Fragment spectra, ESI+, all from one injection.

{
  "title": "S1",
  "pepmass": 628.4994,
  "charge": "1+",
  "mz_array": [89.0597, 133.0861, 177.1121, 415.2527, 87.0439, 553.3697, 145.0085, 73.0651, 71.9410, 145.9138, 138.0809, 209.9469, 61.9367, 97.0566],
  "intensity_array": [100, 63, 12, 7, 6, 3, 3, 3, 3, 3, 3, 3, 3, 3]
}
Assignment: [M+NH4]+ of C32H66O10; a weak lead is CCCCCCCCCCCCCCOCCOCCOCCOCCOCCOCCOCCOCCOCCO or something close to it. Class: Organooxygen compounds. Confidence 0.66. tR 6.5 min.
Possible structures for C32H66O10 [M+NH4]+ (probability): CCCCCCCCCCCCCCOCCOCCOCCOCCOCCOCCOCCOCCOCCO, p=66%; other, p=34%
Peak formulas, by exact mass: 415.2527: C18H39O10+; 177.1121: C8H17O4+; 133.0861: C6H13O3+; 89.0597: C4H9O2+; 87.0439: C4H7O2+

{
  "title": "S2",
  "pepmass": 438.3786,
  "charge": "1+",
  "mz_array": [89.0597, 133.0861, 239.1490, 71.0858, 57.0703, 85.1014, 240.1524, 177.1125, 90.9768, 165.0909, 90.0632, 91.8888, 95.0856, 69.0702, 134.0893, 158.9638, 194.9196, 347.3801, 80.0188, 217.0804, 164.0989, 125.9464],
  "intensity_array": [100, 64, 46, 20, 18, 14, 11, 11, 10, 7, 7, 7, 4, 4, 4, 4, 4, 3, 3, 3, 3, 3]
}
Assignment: Likely formula C23H48O6 ([M+NH4]+, ion C23H52NO6+). Confidence 0.88. tR 6.5 min.
Possible structures for C23H48O6 [M+NH4]+ (probability): 2-[2-[2-[2-(2-tridecoxyethoxy)ethoxy]ethoxy]ethoxy]ethanol, CCCCCCCCCCCCCOCCOCCOCCOCCOCCO, p=13%; CCCCCCCCCCCC(C)OCCOCCOCCOCCOCCO (in silico), p=8%; CCCCCCCC(CCCCC)OCCOCCOCCOCCOCCO, p=3%; other, p=76%
Peak formulas, by exact mass: 239.1490: C10H23O6+; 165.0909: C10H13O2+; 95.0856: C7H11+; 85.1014: C6H13+; 71.0858: C5H11+; 57.0703: C4H9+

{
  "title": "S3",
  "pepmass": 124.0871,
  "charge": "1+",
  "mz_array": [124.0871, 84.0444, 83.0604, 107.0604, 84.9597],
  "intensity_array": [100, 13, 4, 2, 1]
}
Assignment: Ion formula probably C6H10N3+. tR 6.5 min.

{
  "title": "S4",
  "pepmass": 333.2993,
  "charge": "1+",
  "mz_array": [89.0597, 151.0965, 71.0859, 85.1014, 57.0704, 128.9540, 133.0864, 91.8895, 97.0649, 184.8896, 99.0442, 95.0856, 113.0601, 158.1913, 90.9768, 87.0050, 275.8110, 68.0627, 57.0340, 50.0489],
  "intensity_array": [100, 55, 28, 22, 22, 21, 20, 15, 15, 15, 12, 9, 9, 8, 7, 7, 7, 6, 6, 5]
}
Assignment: [M+H]+ of C19H40O4; a weak lead is 2-[2-(2-tridecoxyethoxy)ethoxy]ethanol, CCCCCCCCCCCCCOCCOCCOCCO or something close to it. Class: Organooxygen compounds. Confidence 0.62. tR 6.5 min.
Possible structures for C19H40O4 [M+H]+ (probability): 2-[2-(2-tridecoxyethoxy)ethoxy]ethanol, CCCCCCCCCCCCCOCCOCCOCCO, p=62%; other, p=38%
Peak formulas, by exact mass: 151.0965: C6H15O4+; 113.0601: C6H9O2+; 99.0442: C5H7O2+; 97.0649: C6H9O+; 95.0856: C7H11+; 85.1014: C6H13+; 71.0859: C5H11+; 57.0704: C4H9+; 57.0340: C3H5O+

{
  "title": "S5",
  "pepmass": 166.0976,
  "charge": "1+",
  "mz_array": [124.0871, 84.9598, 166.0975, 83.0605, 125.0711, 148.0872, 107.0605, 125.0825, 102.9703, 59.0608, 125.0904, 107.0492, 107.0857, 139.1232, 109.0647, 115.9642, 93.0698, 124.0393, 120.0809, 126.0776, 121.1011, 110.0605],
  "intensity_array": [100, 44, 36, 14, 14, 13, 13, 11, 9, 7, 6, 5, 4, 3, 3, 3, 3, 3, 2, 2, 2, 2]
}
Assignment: Likely formula C8H11N3O ([M+H]+, ion C8H12N3O+). Confidence 0.86. tR 6.5 min.
Possible structures for C8H11N3O [M+H]+ (probability): N-(2,4-diaminophenyl)acetamide, CC(=O)Nc1ccc(N)cc1N, p=8%; CC(=O)Nc1cnc(C)nc1C (in silico), p=5%; N-(2,5-dimethylpyrimidin-4-yl)acetamide, CC(=O)Nc1nc(C)ncc1C (in silico), p=3%; other, p=84%
Peak formulas, by exact mass: 166.0975: C8H12N3O+ precursor; 148.0872: C8H10N3+ (H2O lost); 125.0711: C6H9N2O+ (C2H3N lost); 124.0871: C6H10N3+ (C2H2O lost); 107.0605: C6H7N2+ (C2H5NO lost); 107.0492: C7H7O+ (CH5N3 lost); 83.0605: C4H7N2+ (C4H5NO lost); 59.0608: C2H7N2+

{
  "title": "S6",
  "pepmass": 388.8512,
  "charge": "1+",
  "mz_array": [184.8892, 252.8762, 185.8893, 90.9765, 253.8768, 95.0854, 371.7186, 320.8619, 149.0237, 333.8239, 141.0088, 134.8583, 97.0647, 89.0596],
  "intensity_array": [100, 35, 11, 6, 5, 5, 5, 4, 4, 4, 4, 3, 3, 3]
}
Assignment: Reads as inorganic or metal-containing ion. Confidence 0.80. tR 6.6 min.

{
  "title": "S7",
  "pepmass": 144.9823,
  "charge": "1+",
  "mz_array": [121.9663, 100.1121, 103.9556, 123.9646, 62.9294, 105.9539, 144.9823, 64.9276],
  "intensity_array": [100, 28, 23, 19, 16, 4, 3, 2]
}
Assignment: Reads as inorganic or metal-containing ion. Confidence 0.80. tR 6.6 min.

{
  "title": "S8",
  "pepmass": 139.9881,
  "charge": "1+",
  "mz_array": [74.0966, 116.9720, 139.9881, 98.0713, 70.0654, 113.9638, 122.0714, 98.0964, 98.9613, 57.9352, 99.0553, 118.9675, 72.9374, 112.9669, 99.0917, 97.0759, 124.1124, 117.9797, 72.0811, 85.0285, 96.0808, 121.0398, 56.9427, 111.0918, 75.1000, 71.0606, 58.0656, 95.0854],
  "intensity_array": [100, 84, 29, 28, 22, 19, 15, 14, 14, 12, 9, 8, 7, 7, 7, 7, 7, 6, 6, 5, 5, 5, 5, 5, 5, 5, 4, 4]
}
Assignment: Reads as inorganic or metal-containing ion. This scan alone may not settle the call. Confidence 0.78. tR 6.6 min.

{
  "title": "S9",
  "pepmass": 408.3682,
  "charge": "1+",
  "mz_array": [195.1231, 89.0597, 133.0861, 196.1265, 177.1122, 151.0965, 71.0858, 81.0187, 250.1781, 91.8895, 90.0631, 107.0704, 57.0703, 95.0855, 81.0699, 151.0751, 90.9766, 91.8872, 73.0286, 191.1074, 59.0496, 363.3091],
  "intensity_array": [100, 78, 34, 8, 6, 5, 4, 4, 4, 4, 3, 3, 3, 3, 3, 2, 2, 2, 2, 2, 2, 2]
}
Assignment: [M+NH4]+ of C22H46O5; a weak lead is 2-[2-[2-(2-tetradecoxyethoxy)ethoxy]ethoxy]ethanol, CCCCCCCCCCCCCCOCCOCCOCCOCCO or something close to it. Class: Organooxygen compounds. Confidence 0.62. tR 6.6 min.
Possible structures for C22H46O5 [M+NH4]+ (probability): 2-[2-[2-(2-tetradecoxyethoxy)ethoxy]ethoxy]ethanol, CCCCCCCCCCCCCCOCCOCCOCCOCCO, p=62%; other, p=38%
Peak formulas, by exact mass: 195.1231: C8H19O5+; 151.0965: C6H15O4+; 81.0187: CH5O4+; 71.0858: C5H11+

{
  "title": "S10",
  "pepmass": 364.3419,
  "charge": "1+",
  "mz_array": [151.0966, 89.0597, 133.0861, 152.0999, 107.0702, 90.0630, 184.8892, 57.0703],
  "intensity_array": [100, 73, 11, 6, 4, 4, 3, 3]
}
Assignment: [M+NH4]+ of C20H42O4; a weak lead is 2-[2-(2-tetradecoxyethoxy)ethoxy]ethanol, CCCCCCCCCCCCCCOCCOCCOCCO or something close to it. Class: Organooxygen compounds. Confidence 0.52. tR 6.6 min.
Possible structures for C20H42O4 [M+NH4]+ (probability): 2-[2-(2-tetradecoxyethoxy)ethoxy]ethanol, CCCCCCCCCCCCCCOCCOCCOCCO, p=52%; 2-[2-(2-tetradecan-2-yloxyethoxy)ethoxy]ethanol, CCCCCCCCCCCCC(C)OCCOCCOCCO, p=5%; other, p=43%
Peak formulas, by exact mass: 151.0966: C6H15O4+

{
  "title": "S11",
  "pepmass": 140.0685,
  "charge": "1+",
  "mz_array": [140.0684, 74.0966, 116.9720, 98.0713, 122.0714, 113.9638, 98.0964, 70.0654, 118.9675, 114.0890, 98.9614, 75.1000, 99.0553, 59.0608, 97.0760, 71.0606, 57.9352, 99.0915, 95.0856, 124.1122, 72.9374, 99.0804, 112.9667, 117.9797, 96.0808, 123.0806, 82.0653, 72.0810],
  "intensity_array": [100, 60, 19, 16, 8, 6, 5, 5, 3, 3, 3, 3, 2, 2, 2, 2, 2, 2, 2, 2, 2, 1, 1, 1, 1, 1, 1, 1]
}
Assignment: Fragments with one fitting formula: 98.0713 C4H8N3+, 70.0654 C4H8N+. No formula scored well. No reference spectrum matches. tR 6.7 min.

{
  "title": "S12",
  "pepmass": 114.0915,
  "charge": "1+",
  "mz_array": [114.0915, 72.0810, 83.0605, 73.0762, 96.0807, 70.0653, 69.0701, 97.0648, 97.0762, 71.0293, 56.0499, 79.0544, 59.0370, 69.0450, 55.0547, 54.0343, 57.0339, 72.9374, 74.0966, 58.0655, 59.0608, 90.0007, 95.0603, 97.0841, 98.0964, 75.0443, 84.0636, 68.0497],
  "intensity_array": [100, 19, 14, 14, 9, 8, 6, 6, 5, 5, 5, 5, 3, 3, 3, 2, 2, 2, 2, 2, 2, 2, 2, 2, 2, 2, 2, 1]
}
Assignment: Likely formula C6H11NO ([M+H]+, ion C6H12NO+). Confidence 0.75. tR 6.7 min.
Peak formulas, by exact mass: 114.0915: C6H12NO+ precursor; 97.0648: C6H9O+ (NH3 lost); 96.0807: C6H10N+ (H2O lost); 79.0544: C6H7+ (H2O + NH3 lost); 72.0810: C4H10N+ (C2H2O lost); 70.0653: C4H8N+ (C2H4O lost); 69.0701: C5H9+ (CH3NO lost); 68.0497: C4H6N+ (C2H6O lost); 58.0655: C3H8N+ (C3H4O lost); 57.0339: C3H5O+ (C3H7N lost); 56.0499: C3H6N+ (C3H6O lost); 55.0547: C4H7+ (C2H5NO lost); 54.0343: C3H4N+ (C3H8O lost)

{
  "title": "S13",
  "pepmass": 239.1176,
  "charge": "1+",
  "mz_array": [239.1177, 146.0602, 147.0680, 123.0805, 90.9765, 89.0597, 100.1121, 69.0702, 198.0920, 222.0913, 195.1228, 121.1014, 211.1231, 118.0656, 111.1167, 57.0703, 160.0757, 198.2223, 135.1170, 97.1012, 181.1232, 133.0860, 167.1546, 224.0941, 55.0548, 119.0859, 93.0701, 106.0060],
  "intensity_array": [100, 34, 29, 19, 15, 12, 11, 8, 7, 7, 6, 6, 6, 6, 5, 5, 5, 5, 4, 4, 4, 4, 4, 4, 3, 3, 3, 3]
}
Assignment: Ion formula probably C15H15N2O+. This spectrum alone may not be enough to confirm it. Confidence 0.84. tR 6.7 min.
Peak formulas, by exact mass: 239.1177: C15H15N2O+ precursor; 224.0941: C14H12N2O+•; 222.0913: C15H12NO+ (NH3 lost); 211.1231: C14H15N2+ (CO lost); 198.0920: C13H12NO+ (C2H3N lost); 160.0757: C10H10NO+ (C5H5N lost); 147.0680: C9H9NO+•; 146.0602: C9H8NO+ (C6H7N lost); 123.0805: C8H11O+; 119.0859: C9H11+; 118.0656: C8H8N+; 93.0701: C7H9+; 69.0702: C5H9+; 57.0703: C4H9+; 55.0548: C4H7+

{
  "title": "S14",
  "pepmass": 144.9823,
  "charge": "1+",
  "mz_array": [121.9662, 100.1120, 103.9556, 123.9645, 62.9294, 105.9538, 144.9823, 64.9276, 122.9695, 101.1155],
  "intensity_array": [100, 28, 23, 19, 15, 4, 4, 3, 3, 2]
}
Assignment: Reads as inorganic or metal-containing ion. Confidence 0.80. tR 6.8 min.

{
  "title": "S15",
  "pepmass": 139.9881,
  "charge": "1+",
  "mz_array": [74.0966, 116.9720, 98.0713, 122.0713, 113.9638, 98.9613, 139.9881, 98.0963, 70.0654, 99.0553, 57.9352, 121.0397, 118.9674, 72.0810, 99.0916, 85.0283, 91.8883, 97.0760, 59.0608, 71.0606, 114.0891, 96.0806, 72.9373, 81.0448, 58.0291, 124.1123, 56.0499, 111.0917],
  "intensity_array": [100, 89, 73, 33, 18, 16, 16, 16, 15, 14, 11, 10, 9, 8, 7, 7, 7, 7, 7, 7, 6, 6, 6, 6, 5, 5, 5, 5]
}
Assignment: No formula scored well. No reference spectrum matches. tR 6.8 min.

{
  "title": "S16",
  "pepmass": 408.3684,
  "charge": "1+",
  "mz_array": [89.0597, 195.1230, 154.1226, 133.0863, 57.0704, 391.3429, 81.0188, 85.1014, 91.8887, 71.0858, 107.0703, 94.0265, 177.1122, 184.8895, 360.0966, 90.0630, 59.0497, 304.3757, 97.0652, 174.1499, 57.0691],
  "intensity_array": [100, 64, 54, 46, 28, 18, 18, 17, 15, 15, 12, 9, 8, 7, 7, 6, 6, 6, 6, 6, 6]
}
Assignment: Ion formula probably C22H50NO5+. Confidence 0.51. tR 6.8 min.
Peak formulas, by exact mass: 391.3429: C22H47O5+ (NH3 lost); 195.1230: C8H19O5+; 174.1499: C9H20NO2+; 154.1226: C9H16NO+; 107.0703: C4H11O3+; 97.0652: C6H9O+; 85.1014: C6H13+; 81.0188: CH5O4+; 71.0858: C5H11+; 59.0497: C3H7O+; 57.0704: C4H9+; 57.0691: C4H9+

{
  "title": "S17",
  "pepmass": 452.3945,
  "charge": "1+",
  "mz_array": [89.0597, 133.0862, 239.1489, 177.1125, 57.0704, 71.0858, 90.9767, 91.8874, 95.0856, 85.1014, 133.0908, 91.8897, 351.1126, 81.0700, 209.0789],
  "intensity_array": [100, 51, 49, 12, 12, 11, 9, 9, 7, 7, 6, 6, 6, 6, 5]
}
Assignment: Likely CCCCCCCCCCCCCCOCCOCCOCCOCCOCCO or a close isomer (C24H50O6, [M+NH4]+). Confidence 0.73. tR 6.8 min.
Possible structures for C24H50O6 [M+NH4]+ (probability): CCCCCCCCCCCCCCOCCOCCOCCOCCOCCO, p=73%; other, p=27%
Peak formulas, by exact mass: 239.1489: C10H23O6+; 95.0856: C7H11+; 85.1014: C6H13+; 81.0700: C6H9+; 71.0858: C5H11+; 57.0704: C4H9+

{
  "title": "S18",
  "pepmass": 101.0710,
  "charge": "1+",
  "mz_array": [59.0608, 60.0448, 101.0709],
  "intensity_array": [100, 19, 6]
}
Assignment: Likely formula C4H8N2O ([M+H]+, ion C4H9N2O+). Class: Carboxylic acids and derivatives. Confidence 0.82. tR 6.8 min.
Possible structures for C4H8N2O [M+H]+ (probability): N-(1-aminoethylidene)acetamide, CC(=O)N=C(C)N, p=20%; N-(methyliminomethyl)acetamide, CN=CNC(C)=O, p=5%; other, p=75%
Peak formulas, by exact mass: 101.0709: C4H9N2O+ precursor; 60.0448: C2H6NO+ (C2H3N lost); 59.0608: C2H7N2+ (C2H2O lost)

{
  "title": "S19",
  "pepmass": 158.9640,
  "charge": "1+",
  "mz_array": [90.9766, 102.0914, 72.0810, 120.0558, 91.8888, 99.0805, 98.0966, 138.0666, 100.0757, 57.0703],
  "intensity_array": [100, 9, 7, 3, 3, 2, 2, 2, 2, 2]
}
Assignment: Reads as inorganic or metal-containing ion. This scan alone may not settle the call. Confidence 0.78. tR 6.8 min.

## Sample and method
Source: Homo sapiens
Instrument: Q Exactive
Run details: clinical group: schizophrenia; method: positive mode, Q Exactive; material: stool
Dataset: Schizophrenia and aging study
MassIVE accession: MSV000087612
